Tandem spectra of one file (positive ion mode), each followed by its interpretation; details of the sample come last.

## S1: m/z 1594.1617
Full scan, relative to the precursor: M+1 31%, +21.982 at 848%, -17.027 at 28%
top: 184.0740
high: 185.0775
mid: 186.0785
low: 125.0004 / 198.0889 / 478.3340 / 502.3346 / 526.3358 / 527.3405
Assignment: Probably PC 36:2, C44H84NO8P, as [2M+Na]+. Another ion of the same compound would help confirm this. Estimated probability 0.71. Retention 9.0 min. Collision energy 27.5.

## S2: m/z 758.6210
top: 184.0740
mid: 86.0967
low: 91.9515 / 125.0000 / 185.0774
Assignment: Probably SM 38:2;O2, C43H85N2O6P, as [M+H]+. The selected precursor is its M+1 isotope peak. Estimated probability 0.81. The spectrum may be mixed. Retention 10.5 min. Collision energy 27.5.

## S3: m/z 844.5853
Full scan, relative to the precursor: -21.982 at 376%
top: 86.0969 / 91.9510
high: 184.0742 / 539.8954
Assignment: Ion formula probably C47H84NNaO8P+. Another ion of the same compound would help confirm this. Some main peaks are unassigned, so the spectrum may be mixed. Retention 10.6 min. Collision energy 27.5.

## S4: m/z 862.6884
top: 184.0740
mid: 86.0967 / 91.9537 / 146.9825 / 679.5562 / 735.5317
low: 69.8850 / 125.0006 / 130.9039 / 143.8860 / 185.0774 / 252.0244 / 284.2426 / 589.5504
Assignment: Probably SM 46:6;O2, C51H93N2O6P, as [M+H]+. The selected precursor is its M+1 isotope peak. Estimated probability 0.74. The spectrum may be mixed. Retention 12.2 min. Collision energy 27.5.

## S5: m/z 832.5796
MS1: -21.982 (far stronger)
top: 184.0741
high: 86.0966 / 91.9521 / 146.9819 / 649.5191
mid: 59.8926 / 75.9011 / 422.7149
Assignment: Ion C48H83NO8P+, likely [M+H]+ of C48H82NO8P; structure open. Class: Glycerophospholipids. A better scan would help confirm this. Estimated probability 0.87. Retention 12.5 min. Collision energy 27.5.
Peak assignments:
86.0966: C5H12N+
184.0741: C5H15NO4P+

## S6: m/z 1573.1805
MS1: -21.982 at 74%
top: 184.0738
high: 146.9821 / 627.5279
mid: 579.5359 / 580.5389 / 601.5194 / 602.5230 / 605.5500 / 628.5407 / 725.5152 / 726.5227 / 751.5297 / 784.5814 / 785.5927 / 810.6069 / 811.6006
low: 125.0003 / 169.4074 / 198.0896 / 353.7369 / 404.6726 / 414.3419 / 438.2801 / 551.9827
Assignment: Probably PE O-40:6, C45H80NO7P, as [2M+NH4]+. Another ion of the same compound would help confirm this. Estimated probability 0.83. Retention 12.6 min. Collision energy 27.5.

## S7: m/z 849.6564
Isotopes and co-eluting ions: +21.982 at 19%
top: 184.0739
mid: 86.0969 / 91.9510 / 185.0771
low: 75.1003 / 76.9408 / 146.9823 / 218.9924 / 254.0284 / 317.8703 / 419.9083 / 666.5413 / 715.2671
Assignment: Probably PC O-42:6, C50H90NO7P, as [M+H]+. The selected precursor is its M+1 isotope peak. Estimated probability 0.81. Retention 14.1 min. Collision energy 27.5.

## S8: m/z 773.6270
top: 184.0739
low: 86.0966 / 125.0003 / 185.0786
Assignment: Probably PC O-36:2, C44H86NO7P, as [M+H]+. The selected precursor is its M+1 isotope peak. Estimated probability 0.76. The spectrum may be mixed. Retention 14.3 min. Collision energy 27.5.

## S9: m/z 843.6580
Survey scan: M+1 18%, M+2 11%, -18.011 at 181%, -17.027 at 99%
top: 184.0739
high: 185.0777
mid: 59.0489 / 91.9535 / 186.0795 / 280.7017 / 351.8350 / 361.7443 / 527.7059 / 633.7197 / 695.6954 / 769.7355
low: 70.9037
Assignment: Tentatively the lipid PC 37:1 (C45H88NO8P, [M+CH3CN+H]+). Another ion of the same compound would help confirm this. Estimated probability 0.56. Retention 14.3 min. Collision energy 27.5.
Peak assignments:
59.0489: C3H7O+
184.0739: C5H15NO4P+

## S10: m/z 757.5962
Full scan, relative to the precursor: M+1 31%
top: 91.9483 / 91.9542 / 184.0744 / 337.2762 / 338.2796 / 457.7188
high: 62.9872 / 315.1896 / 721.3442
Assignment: Ion formula probably C43H83NO7P+. The selected precursor is its M+1 isotope peak. Retention 15.2 min. Collision energy 27.5.

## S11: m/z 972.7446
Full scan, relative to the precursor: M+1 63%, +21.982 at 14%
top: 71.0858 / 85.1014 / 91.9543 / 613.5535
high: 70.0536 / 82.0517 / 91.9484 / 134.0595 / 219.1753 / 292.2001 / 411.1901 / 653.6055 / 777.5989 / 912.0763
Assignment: Low-mass fragments fit 85.1014 C6H13+, 71.0858 C5H11+. No formula scored well. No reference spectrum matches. Retention 15.7 min. Collision energy 27.5.

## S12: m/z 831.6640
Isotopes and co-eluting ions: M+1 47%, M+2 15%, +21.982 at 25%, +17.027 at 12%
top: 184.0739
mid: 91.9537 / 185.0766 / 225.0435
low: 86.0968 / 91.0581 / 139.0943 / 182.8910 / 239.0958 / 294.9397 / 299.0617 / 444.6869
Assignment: Probably PC 39:1, C47H92NO8P, as [M+H]+. The selected precursor is its M+1 isotope peak. Estimated probability 0.80. Retention 16.1 min. Collision energy 27.5.

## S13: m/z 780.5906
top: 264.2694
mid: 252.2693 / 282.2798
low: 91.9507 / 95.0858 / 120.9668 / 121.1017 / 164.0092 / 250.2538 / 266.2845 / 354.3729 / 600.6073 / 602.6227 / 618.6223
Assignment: Ion formula probably C43H84NNaO7P+. The spectrum may be mixed. Retention 16.3 min. Collision energy 27.5.
Peak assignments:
252.2693: C17H34N+
264.2694: C18H34N+
282.2798: C18H36NO+

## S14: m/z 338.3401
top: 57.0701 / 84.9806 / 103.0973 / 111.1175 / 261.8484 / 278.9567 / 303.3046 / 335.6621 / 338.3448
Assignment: Ion formula probably C22H44NO+. Retention 16.3 min. Collision energy 27.5.

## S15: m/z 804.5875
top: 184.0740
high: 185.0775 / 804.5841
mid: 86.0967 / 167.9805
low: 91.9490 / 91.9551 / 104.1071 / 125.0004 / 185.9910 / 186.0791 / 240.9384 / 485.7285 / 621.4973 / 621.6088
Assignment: Ion C47H83NO7P+, likely [M+H]+ of C47H82NO7P; structure open. Class: Glycerophospholipids. A better scan would help confirm this. Estimated probability 0.90. The spectrum may be mixed. Retention 16.6 min. Collision energy 27.5.
Peak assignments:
86.0967: C5H12N+
184.0740: C5H15NO4P+
804.5841: C47H83NO7P+ precursor

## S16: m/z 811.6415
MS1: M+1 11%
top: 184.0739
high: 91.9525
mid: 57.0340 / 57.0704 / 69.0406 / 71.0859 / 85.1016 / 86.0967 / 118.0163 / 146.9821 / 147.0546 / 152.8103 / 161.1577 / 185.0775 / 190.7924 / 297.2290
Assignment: Ion formula probably C47H89NO7P+. The selected precursor is its M+1 isotope peak. Estimated probability 0.71. Retention 16.8 min. Collision energy 27.5.

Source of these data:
Source: Mus musculus
Acquired on: Thermo Q Exactive Orbitrap
Run details: material: blood plasma; treatment: dimethyl fumarate; medium: linoleic acid-enriched diet; diet: LA; sample source: Plasma; chromatography: Reversed phase; Thermo Acclaim C30 (150 x 2.1mm,3um)
Project: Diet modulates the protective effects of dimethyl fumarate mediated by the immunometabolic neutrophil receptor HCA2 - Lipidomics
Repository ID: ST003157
